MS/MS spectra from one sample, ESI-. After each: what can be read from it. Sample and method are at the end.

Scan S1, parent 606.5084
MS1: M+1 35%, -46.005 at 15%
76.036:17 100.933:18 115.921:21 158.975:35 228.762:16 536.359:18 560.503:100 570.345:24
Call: Ion formula C37H68NO5-; adduct and structure open. Some main peaks are unassigned, so the spectrum may be mixed. Eluted at 7.0 min. Energy setting: 35.

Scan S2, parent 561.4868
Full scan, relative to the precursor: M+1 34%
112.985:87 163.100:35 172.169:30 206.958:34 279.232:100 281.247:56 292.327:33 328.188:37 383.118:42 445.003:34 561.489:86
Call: Likely formula C36H66O4 ([M-H]-, ion C36H65O4-). Some main peaks are unassigned, so the spectrum may be mixed. Eluted at 7.0 min. Energy setting: 35.

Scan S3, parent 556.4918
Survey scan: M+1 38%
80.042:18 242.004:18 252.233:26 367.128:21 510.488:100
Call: Ion formula probably C33H66NO5-. Estimated probability 0.71. Eluted at 7.1 min. Energy setting: 35.
Fragment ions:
- 510.488 = C32H64NO3- loss of CH2O2
- 252.233 = C16H30NO-

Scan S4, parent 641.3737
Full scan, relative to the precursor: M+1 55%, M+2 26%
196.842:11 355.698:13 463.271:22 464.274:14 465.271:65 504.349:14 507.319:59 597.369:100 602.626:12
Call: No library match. Formula: undetermined. Eluted at 7.1 min. Energy setting: 35.

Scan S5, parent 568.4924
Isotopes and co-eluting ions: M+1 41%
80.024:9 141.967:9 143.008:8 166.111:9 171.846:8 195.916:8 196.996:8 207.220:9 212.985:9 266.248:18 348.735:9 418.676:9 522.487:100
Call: Ion formula probably C34H66NO5-. Class: Sphingolipids. Estimated probability 0.87. Eluted at 7.1 min. Energy setting: 35.
Fragment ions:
- 522.487 = C33H64NO3- loss of CH2O2
- 266.248 = C17H32NO-

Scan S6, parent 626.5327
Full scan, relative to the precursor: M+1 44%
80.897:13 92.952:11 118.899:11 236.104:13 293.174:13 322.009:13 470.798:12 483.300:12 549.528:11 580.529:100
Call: Reads as inorganic or metal-containing ion. Estimated probability 0.65. Eluted at 7.1 min. Energy setting: 35.

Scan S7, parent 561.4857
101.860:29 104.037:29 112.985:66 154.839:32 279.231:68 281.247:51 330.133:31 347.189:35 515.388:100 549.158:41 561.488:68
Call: Ion formula C36H65O4-; adduct and structure open. A better scan would help confirm this. Some main peaks are unassigned, so the spectrum may be mixed. The spectrum may be mixed. Eluted at 7.1 min. Energy setting: 35.

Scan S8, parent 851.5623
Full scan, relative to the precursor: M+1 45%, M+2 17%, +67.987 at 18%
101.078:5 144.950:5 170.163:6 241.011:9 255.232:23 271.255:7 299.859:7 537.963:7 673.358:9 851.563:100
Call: Ion formula probably C44H84O13P-. Estimated probability 0.69. Eluted at 7.1 min. Energy setting: 35.
Fragment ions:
- 851.563 = precursor
- 255.232 = C16H31O2-
- 241.011 = C6H10O8P-

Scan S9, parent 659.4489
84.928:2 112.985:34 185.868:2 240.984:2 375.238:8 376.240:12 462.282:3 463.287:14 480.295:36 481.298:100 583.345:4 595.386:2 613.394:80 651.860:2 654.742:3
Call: Ion formula C37H64NaO8-; adduct and structure open. This ion alone may not settle the call. Some main peaks are unassigned, so the spectrum may be mixed. The spectrum may be mixed. Eluted at 7.2 min. Energy setting: 35.

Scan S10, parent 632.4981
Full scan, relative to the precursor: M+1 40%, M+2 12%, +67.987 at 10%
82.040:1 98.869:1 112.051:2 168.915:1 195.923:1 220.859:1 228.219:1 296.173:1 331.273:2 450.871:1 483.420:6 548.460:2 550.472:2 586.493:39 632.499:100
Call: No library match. Ranked ion formulas (unconfirmed): C37H66N3O5- (69% of fragment height). Under C37H66N3O5-: fragment formulas: 586.493 C36H64N3O3-, 550.472 C36H60N3O-, 483.420 C33H55O2-, 331.273 C21H35N2O-, 112.051 C4H6N3O-. Precursor loses CH2O2 to 586.493. Eluted at 7.2 min. Energy setting: 35.

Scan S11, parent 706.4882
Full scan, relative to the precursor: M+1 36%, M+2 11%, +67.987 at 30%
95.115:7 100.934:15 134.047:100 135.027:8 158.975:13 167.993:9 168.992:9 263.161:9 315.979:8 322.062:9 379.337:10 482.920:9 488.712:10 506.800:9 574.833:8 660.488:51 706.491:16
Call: Ion formula probably C41H64N5O5-. Estimated probability 0.71. Eluted at 7.2 min. Energy setting: 35.
Candidates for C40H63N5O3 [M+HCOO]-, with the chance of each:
- adenosylhopane, CC(CCC1OC(n2cnc3c(N)ncnc32)C(O)C1O)C1CCC2(C)C1CCC1(C)C2CCC2C3(C)CCCC(C)(C)C3CCC21C (32%)
- CC(CCC1OC(n2cnc3c(N)ncnc32)C(O)C1O)C1CC2CCC3(C)C(CCC4C5(C)CCCC(C)(C)C5CCC43C)C2(C)C1 (3%)
- other (65%)
Fragment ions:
- 706.491 = precursor
- 263.161 = C11H23N2O5-
- 134.047 = C5H4N5-

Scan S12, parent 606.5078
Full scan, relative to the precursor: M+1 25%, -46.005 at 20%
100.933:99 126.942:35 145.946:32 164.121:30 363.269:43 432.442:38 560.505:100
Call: Ion formula probably C37H68NO5-. Some main peaks are unassigned, so the spectrum may be mixed. Eluted at 7.2 min. Energy setting: 35.

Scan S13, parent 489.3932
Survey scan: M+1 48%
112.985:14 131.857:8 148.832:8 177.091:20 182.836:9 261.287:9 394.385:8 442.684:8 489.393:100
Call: Ion formula probably C31H53O4-. Eluted at 7.2 min. Energy setting: 35.

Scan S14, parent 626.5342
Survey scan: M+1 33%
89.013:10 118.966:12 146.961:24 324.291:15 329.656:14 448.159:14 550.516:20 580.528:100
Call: Ion formula C37H72NO6-; adduct and structure open. Eluted at 7.2 min. Energy setting: 35.

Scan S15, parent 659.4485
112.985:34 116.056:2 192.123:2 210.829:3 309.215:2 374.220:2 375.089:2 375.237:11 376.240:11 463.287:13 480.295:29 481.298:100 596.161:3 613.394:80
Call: Ion formula C37H64NaO8-; adduct and structure open. This ion alone may not settle the call. Some main peaks are unassigned, so the spectrum may be mixed. The spectrum may be mixed. Eluted at 7.3 min. Energy setting: 35.

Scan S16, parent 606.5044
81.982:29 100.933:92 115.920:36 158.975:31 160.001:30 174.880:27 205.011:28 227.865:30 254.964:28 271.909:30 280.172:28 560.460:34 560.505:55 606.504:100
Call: Reads as inorganic or metal-containing ion. Estimated probability 0.65. Eluted at 7.3 min. Energy setting: 35.

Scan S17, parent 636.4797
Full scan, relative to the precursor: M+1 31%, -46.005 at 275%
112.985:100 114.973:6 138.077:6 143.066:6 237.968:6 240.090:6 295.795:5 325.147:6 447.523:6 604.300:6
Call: Ion formula probably C35H67NNaO7-. This ion alone may not settle the call. Estimated probability 0.79. Eluted at 7.3 min. Energy setting: 35.
Fragment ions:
- 112.985 = C2H2NaO4-

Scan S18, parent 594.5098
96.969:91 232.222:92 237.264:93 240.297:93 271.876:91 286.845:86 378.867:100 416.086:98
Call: Ion formula probably C36H68NO5-. A better scan would help confirm this. Some main peaks are unassigned, so the spectrum may be mixed. Eluted at 7.3 min. Energy setting: 35.

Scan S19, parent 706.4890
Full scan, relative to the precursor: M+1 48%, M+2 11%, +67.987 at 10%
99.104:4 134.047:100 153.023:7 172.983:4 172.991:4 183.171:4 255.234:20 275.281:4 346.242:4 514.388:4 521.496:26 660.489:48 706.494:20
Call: Ion formula probably C41H64N5O5-. A better scan would help confirm this. Estimated probability 0.74. Eluted at 7.3 min. Energy setting: 35.
Candidates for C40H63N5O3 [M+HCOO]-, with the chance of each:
- adenosylhopane, CC(CCC1OC(n2cnc3c(N)ncnc32)C(O)C1O)C1CCC2(C)C1CCC1(C)C2CCC2C3(C)CCCC(C)(C)C3CCC21C (27%)
- CC(CCC1OC(n2cnc3c(N)ncnc32)C(O)C1O)C1CC2CCC3(C)C(CCC4C5(C)CCCC(C)(C)C5CCC43C)C2(C)C1 (6%)
- other (67%)
Fragment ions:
- 706.494 = precursor
- 275.281 = C14H35N4O-

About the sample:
Organism: Homo sapiens
MS platform: Obitrap ID-X Tribrid
Study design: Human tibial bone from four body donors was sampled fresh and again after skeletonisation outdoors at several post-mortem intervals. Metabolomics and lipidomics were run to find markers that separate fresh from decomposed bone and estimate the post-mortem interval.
Time: 872 days post-mortem
Material: tibial bone
Clinical group: deceased body donor
Method: HILIC, negative ESI, metabolomics
Decomposition stage: Skeletonised
Data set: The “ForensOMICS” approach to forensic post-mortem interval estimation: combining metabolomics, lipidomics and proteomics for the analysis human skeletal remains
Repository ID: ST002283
